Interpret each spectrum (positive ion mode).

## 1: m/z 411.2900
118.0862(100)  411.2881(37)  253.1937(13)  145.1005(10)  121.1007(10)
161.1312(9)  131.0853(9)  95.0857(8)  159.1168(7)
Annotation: Ion formula C27H39O3+; adduct and structure open. A better scan would help confirm this. Some main peaks are unassigned, so the spectrum may be mixed. Elutes at 4.6 min.

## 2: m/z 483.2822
483.2826(100)[C26H40N2NaO5+ (precursor)]  438.2615(53)[C25H37NNaO4+ loss of CH3NO]  284.1254(17)[C15H19NNaO3+]  368.1820(16)[C20H27NNaO4+]  219.0865(10)[C10H14NNaO3+•]
150.0529(9)[C6H9NNaO2+]  218.0781(8)[C10H13NNaO3+]  346.1507(7)  314.1385(6)[C18H20NO4+]  124.0812(5)
179.1136(4)  214.1958(4)  56.9587(4)  59.0419(4)
Annotation: Likely formula C26H40N2O5 ([M+Na]+, ion C26H40N2NaO5+). This ion alone may not settle the call. (p = 0.78). Elutes at 4.7 min.

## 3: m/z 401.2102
222.1854(100)[C14H24NO+]  308.1674(76)[C17H26NO2S+ loss of C2H7NO3]  280.1730(61)[C16H26NOS+]  179.0483(50)  155.1430(48)[C10H19O+]
162.0221(43)[C5H8NO3S+]  76.0216(29)[C2H6NS+]  81.0700(28)[C6H9+]  95.0856(25)[C7H11+]  223.1691(22)[C14H23O2+]
71.0859(21)[C5H11+]  240.1957(18)[C14H26NO2+]  139.0210(16)[C7H7OS+]  262.1801(16)[C16H24NO2+]
Annotation: Likely formula C19H32N2O5S ([M+H]+, ion C19H33N2O5S+). (p = 0.80). Elutes at 4.7 min.

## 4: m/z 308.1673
222.1851(100)[C14H24NO+ loss of C3H2OS]  308.1672(84)[C17H26NO2S+ (precursor)]  280.1729(33)[C16H26NOS+ loss of CO]  262.1803(27)[C16H24NO2+ loss of CH2S]  91.9114(5)
Annotation: Best ion formula, uncertain: C17H26NO2S+. This ion alone may not settle the call. (p = 0.58). Elutes at 4.7 min.

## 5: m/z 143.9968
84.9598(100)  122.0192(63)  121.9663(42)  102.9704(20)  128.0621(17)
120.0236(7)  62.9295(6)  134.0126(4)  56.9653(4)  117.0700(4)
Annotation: Reads as inorganic or metal-containing ion. A better scan would help confirm this. (p = 0.78). Elutes at 4.8 min.

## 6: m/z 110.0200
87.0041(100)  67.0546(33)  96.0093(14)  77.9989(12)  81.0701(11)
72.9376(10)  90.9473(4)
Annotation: Reads as magnesium adduct ion (MgC2H4N3O+). A better scan would help confirm this. (p = 0.90). Elutes at 4.9 min.

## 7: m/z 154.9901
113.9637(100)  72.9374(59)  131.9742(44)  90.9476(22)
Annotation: Reads as inorganic or metal-containing ion. (p = 0.80). Elutes at 4.9 min.

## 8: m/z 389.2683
389.2686(100)[C24H37O4+ (precursor)]  353.2476(25)[C24H33O2+ loss of 2 H2O]  335.2366(14)[C24H31O+ loss of 3 H2O]  371.2580(14)[C24H35O3+ loss of H2O]  159.1168(12)[C12H15+]
95.0855(10)[C7H11+]  147.1168(10)[C11H15+]  157.1013(9)[C12H13+]  175.1117(9)[C12H15O+]  81.0700(9)[C6H9+]
135.1168(9)[C10H15+]  133.1012(8)[C10H13+]  107.0855(8)[C8H11+]  119.0855(8)[C9H11+]
Annotation: [M+H-2H2O]+ of C24H40O6; probably CC(CCC(=O)O)C1CCC2C3C(O)C(O)C4CC(O)CCC4(C)C3CC(O)C12C or a near isomer. Likely class: Steroids and steroid derivatives. (p = 0.81). Elutes at 4.9 min.
Possible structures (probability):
- 3beta,7alpha,12alpha-Trihydroxychol-5-en-24-oic Acid, CC(CCC(=O)O)C1CCC2C3C(O)C=C4CC(O)CCC4(C)C3CC(O)C12C as [M+H-H2O]+, p=11%
- CC(CCC(=O)O)C1CCC2C3C(O)C(O)C4CC(O)CCC4(C)C3CC(O)C12C as [M+H-2H2O]+, p=5%
- CC(CCC(=O)O)C1CCC2C3C(=O)C(O)C4CC(O)CCC4(C)C3CCC12C as [M+H-H2O]+, p=4%
- none of these, p=80%

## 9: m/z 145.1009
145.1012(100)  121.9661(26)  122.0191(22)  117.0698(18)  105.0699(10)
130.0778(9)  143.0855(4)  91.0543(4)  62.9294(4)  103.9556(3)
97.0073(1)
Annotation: Ion formula C11H13+; adduct and structure open. A better scan would help confirm this. Elutes at 4.9 min.

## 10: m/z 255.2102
255.2102(100)[C19H27+ (precursor)]  145.1011(11)[C11H13+]  173.1322(7)[C13H17+ loss of C6H10]  159.1168(6)[C12H15+ loss of C7H12]  147.1168(6)[C11H15+]
143.0856(6)[C11H11+]  161.1323(5)[C12H17+ loss of C7H10]  237.1642(5)  195.1378(5)  185.1325(5)[C14H17+ loss of C5H10]
105.0702(4)[C8H9+]  109.1009(4)[C8H13+]  139.1486(4)[C10H19+]  199.1479(3)[C15H19+ loss of C4H8]
Annotation: [M+H-2H2O]+ of C19H30O2; a weak lead is Androsterone, CC12CCC3C(CCC4CC(O)CCC43C)C1CCC2=O or something close to it. Likely class: Steroids and steroid derivatives. (p = 0.51). Elutes at 4.9 min.
Possible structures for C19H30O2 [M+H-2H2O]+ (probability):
- Androsterone, CC12CCC3C(CCC4CC(O)CCC43C)C1CCC2=O, p=37%
- 3-Hydroxyandrostan-16-one, CC12CCC3C(CCC4CC(O)CCC43C)C1CC(=O)C2, p=3%
- CC12CCCC1C1CCC3CC(O)CCC3(C)C1CC2=O, p=3%
- none of these, p=57%

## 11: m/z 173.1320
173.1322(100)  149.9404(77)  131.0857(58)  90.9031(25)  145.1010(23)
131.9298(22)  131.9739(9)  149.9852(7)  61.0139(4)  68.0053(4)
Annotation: Ion formula C13H17+; adduct and structure open. A better scan would help confirm this. Elutes at 5.0 min.

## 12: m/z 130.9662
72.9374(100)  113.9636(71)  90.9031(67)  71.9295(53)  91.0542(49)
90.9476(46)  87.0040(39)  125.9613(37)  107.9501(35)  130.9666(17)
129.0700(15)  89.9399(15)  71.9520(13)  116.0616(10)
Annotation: Reads as inorganic or metal-containing ion. (p = 0.80). Elutes at 5.0 min.

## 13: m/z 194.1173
194.1175(100)[C11H16NO2+ (precursor)]  135.0440(59)[C8H7O2+ loss of C3H9N]  58.0656(20)[C3H8N+]  71.9521(8)  111.9684(6)
107.0490(3)[C7H7O+ loss of C4H9NO]
Annotation: Tentatively (4-carboxyphenyl)methyl-trimethylazanium, C[N+](C)(C)Cc1ccc(C(=O)O)cc1 (C11H16NO2, [M]+). (p = 0.58). Elutes at 5.0 min.
Possible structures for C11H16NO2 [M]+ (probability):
- (4-carboxyphenyl)methyl-trimethylazanium, C[N+](C)(C)Cc1ccc(C(=O)O)cc1, p=58%
- (3-carboxyphenyl)methyl-trimethylazanium, C[N+](C)(C)Cc1cccc(C(=O)O)c1, p=6%
- none of these, p=36%

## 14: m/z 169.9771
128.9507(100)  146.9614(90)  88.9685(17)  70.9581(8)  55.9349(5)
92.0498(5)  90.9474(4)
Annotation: Reads as inorganic or metal-containing ion. (p = 0.80). Elutes at 5.0 min.

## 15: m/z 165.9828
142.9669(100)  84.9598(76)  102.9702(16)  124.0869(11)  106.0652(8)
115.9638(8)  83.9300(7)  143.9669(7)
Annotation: Reads as inorganic or metal-containing ion. (p = 0.80). Elutes at 5.1 min.

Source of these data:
Species: Mus musculus
Instrument: Q Exactive
Latitude and longitude as deposited: 40.10 N, 107.25 W
Material: feces
Method: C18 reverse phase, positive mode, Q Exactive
Social defeat: SD
Strain: C57BL/6N
Setting: chronic disruption of rhythms
Treatment: vehicle (borate-buffered saline)
Time: day 48
Title: ONR Primary - Stool
